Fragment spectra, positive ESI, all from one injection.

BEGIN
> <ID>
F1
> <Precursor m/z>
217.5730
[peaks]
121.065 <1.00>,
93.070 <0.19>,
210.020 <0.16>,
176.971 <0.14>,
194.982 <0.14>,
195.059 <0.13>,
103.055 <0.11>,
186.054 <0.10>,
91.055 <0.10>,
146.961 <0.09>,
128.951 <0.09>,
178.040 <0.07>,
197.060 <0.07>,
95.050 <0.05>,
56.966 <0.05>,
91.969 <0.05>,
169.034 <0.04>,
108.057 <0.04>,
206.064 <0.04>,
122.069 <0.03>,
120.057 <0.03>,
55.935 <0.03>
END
Formula: undetermined. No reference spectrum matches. It comes off at 2.0 min.

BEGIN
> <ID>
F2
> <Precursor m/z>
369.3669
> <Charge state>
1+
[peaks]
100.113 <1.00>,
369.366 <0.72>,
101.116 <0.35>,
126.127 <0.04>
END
Tentative composition C22H46N3O+. The selected precursor is its M+1 isotope peak. It comes off at 2.0 min.

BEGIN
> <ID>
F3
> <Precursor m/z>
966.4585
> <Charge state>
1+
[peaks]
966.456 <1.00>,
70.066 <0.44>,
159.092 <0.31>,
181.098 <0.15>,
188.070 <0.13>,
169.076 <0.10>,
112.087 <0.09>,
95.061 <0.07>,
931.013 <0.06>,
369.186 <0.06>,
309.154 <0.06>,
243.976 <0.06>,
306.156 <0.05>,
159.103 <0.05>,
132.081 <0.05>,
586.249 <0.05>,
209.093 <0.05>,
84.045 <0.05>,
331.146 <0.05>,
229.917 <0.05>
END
Fragments with one fitting formula: 159.092 C10H11N2+, 112.087 C5H10N3+, 70.066 C4H8N+. Formula: undetermined. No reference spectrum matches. It comes off at 2.0 min.

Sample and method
Sample origin: Solanum tuberosum
Mass spectrometer: Orbitrap
Sample: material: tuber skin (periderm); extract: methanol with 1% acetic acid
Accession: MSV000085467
